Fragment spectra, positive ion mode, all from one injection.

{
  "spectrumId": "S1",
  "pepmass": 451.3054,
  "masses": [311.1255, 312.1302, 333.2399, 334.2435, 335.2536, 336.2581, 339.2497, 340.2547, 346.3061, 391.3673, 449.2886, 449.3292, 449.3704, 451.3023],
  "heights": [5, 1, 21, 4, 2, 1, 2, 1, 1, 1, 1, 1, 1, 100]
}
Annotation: Ion C24H44NaO6+, likely [M+Na]+ of C24H44O6; structure open. Retention 7.6 min.
Peaks: m/z 333.2399 C19H34NaO3+; m/z 339.2497 C18H36NaO4+; m/z 451.3023 C24H44NaO6+ (precursor)
Structure candidates for C24H44O6 [M+Na]+, most likely first: Triheptanoin, CCCCCCC(=O)OCC(COC(=O)CCCCCC)OC(=O)CCCCCC 16%; Sorbitan monooleate, CCCCCCCCC=CCCCCCCCC(=O)OCC(O)C1OCC(O)C1O 6%; other 78%

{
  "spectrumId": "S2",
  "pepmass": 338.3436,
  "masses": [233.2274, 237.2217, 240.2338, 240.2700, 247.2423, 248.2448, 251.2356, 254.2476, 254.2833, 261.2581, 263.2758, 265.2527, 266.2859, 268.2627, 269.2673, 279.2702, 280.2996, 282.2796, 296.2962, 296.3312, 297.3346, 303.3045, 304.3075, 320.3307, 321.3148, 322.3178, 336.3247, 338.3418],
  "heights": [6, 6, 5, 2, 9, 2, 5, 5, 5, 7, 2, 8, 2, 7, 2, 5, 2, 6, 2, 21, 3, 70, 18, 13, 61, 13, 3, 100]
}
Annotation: Probably FA 22:1 amide, C22H43NO, as [M+H]+. Retention 10.1 min.
Peaks: m/z 237.2217 C16H29O+; m/z 254.2476 C16H32NO+ (C6H12 lost); m/z 254.2833 C17H36N+ (C5H8O lost); m/z 261.2581 C19H33+ (C3H11NO lost); m/z 265.2527 C18H33O+ (C4H11N lost); m/z 268.2627 C17H34NO+ (C5H10 lost); m/z 282.2796 C18H36NO+ (C4H8 lost); m/z 296.3312 C20H42N+ (C2H2O lost); m/z 303.3045 C22H39+ (H2O + NH3 lost); m/z 320.3307 C22H42N+ (H2O lost); m/z 321.3148 C22H41O+ (NH3 lost); m/z 338.3418 C22H44NO+ (precursor)

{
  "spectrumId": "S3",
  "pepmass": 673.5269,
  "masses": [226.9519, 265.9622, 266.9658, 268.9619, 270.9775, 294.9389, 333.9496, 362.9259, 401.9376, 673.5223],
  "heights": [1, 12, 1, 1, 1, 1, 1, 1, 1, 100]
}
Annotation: Likely inorganic or metal-containing ion. Retention 10.5 min.

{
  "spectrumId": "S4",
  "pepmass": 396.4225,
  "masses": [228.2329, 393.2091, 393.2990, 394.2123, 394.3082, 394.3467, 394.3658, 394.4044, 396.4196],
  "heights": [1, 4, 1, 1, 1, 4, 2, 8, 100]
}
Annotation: Tentative composition C26H54NO+. Retention 10.9 min.

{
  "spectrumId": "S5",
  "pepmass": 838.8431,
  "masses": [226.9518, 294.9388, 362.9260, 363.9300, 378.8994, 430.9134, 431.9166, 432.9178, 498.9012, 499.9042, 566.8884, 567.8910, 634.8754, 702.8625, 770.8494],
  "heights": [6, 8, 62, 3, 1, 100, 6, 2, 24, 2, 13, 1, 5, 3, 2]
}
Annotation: Likely salt cluster ion: C12H8O20F6Na11+. Retention 11.2 min.

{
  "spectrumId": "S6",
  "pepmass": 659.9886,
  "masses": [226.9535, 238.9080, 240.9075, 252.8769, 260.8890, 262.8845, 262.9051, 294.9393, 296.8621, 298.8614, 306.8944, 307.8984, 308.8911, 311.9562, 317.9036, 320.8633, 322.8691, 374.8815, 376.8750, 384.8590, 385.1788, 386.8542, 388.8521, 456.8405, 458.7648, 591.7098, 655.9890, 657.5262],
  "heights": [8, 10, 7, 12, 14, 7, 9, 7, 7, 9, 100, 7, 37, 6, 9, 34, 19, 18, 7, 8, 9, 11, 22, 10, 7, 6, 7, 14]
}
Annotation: Likely inorganic or metal-containing ion. Retention 11.3 min.

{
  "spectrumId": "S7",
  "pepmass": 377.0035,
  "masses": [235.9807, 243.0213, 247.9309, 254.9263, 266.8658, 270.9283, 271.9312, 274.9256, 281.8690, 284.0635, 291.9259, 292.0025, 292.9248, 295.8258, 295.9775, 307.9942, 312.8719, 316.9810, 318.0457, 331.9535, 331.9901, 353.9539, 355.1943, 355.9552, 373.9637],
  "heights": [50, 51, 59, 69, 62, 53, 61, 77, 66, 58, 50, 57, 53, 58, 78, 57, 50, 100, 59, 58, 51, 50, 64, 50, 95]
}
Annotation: Likely inorganic or metal-containing ion. Retention 12.1 min.

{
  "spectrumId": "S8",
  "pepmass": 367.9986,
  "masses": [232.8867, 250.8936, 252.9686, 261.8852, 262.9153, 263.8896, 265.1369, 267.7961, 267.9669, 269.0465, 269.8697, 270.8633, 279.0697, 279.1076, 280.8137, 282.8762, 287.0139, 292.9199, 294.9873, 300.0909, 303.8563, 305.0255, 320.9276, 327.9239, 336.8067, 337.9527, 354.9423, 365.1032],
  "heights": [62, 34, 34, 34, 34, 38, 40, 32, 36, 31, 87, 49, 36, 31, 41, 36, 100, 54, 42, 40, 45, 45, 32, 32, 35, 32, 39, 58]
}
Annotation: Likely inorganic or metal-containing ion. Retention 12.1 min.

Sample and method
Organism or sample type: Streptomyces sp. S29
Instrument: Bruker maXis II
Preparation in this study: Sec-butanol extracts of ISP2 cultures, desferrioxamine-rich fractions, LC-MS on a Bruker maXis II.
Medium: ISP2
Treatment: monoculture (no partner)
Data set: Lupine rhizosphere culture collection - Streptomyces sp. S29 coculture dataset
Keywords: Streptomyces, Actinobacteria, Coculture, siderophores
